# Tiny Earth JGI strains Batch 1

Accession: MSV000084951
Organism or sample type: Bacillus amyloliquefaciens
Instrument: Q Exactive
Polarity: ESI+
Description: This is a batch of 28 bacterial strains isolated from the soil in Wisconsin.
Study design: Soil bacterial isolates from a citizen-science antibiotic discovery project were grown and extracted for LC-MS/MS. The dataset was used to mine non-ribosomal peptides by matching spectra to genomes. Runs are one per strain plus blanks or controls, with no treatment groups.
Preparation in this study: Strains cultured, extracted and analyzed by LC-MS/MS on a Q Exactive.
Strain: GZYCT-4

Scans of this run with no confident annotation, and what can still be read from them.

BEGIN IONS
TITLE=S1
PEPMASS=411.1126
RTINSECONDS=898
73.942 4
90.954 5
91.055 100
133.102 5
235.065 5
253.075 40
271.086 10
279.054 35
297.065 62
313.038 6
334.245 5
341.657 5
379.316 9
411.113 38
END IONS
Tentative formulas, best first: C19H23O8S+ (69% of fragment height). Low-mass fragments fit 91.055 C7H7+.

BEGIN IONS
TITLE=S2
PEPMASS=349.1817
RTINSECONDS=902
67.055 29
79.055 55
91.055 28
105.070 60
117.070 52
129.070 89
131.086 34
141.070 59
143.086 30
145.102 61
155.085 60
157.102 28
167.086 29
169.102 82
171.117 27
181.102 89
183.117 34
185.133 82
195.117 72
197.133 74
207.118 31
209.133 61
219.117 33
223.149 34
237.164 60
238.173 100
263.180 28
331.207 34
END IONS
Tentative formulas, best first: C20H26FO4+ (91% of fragment height); C23H25O3+ (86% of fragment height). Precursor loses C3H2O3 to 263.180. Low-mass fragments fit 169.102 C13H13+, 145.102 C11H13+, 129.070 C10H9+.

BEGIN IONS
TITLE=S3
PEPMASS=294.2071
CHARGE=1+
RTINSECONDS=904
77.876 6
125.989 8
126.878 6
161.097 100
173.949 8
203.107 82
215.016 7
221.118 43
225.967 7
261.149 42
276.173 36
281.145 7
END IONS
Fragment formulas: 221.118 C13H17O3+, 161.097 C11H13O+. Best ion formula, uncertain: C17H28NO3+. (p = 0.75)

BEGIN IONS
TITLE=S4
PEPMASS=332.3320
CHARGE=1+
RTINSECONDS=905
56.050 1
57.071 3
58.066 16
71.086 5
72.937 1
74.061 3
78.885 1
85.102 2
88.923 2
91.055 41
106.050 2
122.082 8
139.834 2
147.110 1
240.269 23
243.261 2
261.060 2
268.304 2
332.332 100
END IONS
Assigned ions: 240.269 C16H34N+, 91.055 C7H7+. Likely Benzyl-dimethyl-tetradecylammonium, CCCCCCCCCCCCCC[N+](C)(C)Cc1ccccc1 or a close isomer (C23H42N, [M]+). Likely class: Benzene and substituted derivatives. (p = 0.82).
Possible structures for C23H42N [M]+ (probability): 0.82 Benzyl-dimethyl-tetradecylammonium, CCCCCCCCCCCCCC[N+](C)(C)Cc1ccccc1 | 0.18 other

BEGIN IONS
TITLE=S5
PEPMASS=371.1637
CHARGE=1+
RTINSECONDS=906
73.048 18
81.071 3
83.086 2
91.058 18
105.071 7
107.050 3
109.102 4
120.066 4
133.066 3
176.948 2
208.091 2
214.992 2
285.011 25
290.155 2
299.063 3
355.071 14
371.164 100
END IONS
Reads as siloxane background ion. (p = 0.95)

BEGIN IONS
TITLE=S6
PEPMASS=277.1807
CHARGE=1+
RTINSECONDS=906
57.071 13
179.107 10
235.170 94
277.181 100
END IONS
Tentatively (2,6-ditert-butyl-4-formylphenyl) acetate, CC(=O)Oc1c(C(C)(C)C)cc(C=O)cc1C(C)(C)C or a related isomer (C17H24O3, [M+H]+). (p = 0.51).
Possible structures for C17H24O3 [M+H]+ (probability): 0.35 (2,6-ditert-butyl-4-formylphenyl) acetate, CC(=O)Oc1c(C(C)(C)C)cc(C=O)cc1C(C)(C)C | 0.05 (2,4-ditert-butyl-6-formylphenyl) acetate, CC(=O)Oc1c(C=O)cc(C(C)(C)C)cc1C(C)(C)C | 0.03 (3,6-ditert-butyl-2-formylphenyl) acetate, CC(=O)Oc1c(C(C)(C)C)ccc(C(C)(C)C)c1C=O | 0.03 CC(=O)OC=C1C=C(C(C)(C)C)C(=O)C(C(C)(C)C)=C1 | 0.54 other

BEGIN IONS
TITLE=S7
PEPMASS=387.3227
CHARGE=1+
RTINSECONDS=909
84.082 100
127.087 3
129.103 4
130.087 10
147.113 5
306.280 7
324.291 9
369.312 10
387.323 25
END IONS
Main product ions: 369.312 C21H41N2O3+, 130.087 C6H12NO2+, 84.082 C5H10N+. Likely 3-hydroxyhexadecanoyl ornithine, CCCCCCCCCCCCCC(O)CC(=O)NC(CCCN)C(=O)O or a close isomer (C21H42N2O4, [M+H]+). (p = 0.78)

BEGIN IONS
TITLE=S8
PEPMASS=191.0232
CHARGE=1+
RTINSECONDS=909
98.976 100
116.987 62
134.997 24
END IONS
Reads as calcium adduct ion (CaC5H11O5+). (p = 0.88)

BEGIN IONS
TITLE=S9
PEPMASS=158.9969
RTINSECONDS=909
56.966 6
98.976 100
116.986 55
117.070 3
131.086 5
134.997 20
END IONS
Reads as inorganic or metal-containing ion. (p = 0.80)

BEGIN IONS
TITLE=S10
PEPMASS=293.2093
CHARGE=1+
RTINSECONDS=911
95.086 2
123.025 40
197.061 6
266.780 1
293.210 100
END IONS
Composition C16H30NaO3+; not identified further. This ion alone may not settle the call.

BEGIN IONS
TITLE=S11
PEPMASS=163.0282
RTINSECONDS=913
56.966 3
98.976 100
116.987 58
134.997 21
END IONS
Reads as inorganic or metal-containing ion. (p = 0.80)

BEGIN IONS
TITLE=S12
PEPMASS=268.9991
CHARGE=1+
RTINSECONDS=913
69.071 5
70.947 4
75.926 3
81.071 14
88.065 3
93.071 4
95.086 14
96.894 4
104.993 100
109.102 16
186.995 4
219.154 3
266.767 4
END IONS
Reads as salt cluster ion (C6H9O6Na4+). (p = 0.97)

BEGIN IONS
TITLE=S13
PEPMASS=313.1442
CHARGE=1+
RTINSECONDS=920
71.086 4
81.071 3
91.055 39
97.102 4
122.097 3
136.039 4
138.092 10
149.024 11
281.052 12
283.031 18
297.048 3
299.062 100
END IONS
Low-mass fragments fit 138.092 C8H12NO+, 91.055 C7H7+.

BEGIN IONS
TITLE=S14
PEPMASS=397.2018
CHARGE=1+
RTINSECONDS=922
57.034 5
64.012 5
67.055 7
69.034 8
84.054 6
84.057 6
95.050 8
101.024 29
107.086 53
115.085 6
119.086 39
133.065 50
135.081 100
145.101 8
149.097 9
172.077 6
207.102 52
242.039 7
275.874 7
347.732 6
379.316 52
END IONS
Best ion formula, uncertain: C24H29O5+. (p = 0.70)

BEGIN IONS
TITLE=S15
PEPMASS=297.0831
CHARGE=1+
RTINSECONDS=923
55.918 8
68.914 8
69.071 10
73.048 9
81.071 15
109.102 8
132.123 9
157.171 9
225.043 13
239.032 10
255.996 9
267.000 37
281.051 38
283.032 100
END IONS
Reads as metal adduct ion. (p = 0.63)

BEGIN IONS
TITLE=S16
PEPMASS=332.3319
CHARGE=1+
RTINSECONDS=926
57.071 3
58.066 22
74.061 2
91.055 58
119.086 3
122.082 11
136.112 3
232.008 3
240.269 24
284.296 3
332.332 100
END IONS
Fragment formulas: 240.269 C16H34N+, 91.055 C7H7+, 58.066 C3H8N+. Likely Benzyl-dimethyl-tetradecylammonium, CCCCCCCCCCCCCC[N+](C)(C)Cc1ccccc1 or a close isomer (C23H42N, [M]+). Likely class: Benzene and substituted derivatives. (p = 0.82).
Possible structures for C23H42N [M]+ (probability): 0.82 Benzyl-dimethyl-tetradecylammonium, CCCCCCCCCCCCCC[N+](C)(C)Cc1ccccc1 | 0.18 other

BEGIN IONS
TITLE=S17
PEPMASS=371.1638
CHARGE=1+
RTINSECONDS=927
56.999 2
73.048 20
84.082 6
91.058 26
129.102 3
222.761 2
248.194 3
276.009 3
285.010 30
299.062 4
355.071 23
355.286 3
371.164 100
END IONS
Reads as siloxane background ion. (p = 0.95)

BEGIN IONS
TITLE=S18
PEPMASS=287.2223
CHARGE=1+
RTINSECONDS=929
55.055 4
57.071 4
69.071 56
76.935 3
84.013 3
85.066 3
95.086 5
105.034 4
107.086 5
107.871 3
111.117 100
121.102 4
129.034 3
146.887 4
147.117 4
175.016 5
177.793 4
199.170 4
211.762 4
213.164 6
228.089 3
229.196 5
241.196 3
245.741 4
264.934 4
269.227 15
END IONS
Main product ions: 111.117 C8H15+, 107.086 C8H11+, 69.071 C5H9+. [M+H]+ of C16H30O4, probably 2,2,4-Trimethyl-1,3-pentadienol diisobutyrate, CC(C)C(=O)OCC(C)(C)C(OC(=O)C(C)C)C(C)C. Likely class: Carboxylic acids and derivatives. (p = 0.87).
Possible structures for C16H30O4 [M+H]+ (probability): 0.87 2,2,4-Trimethyl-1,3-pentadienol diisobutyrate, CC(C)C(=O)OCC(C)(C)C(OC(=O)C(C)C)C(C)C | 0.13 other

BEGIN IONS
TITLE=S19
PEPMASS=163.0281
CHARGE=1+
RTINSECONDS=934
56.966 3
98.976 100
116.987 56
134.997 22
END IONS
Reads as inorganic or metal-containing ion. (p = 0.80)
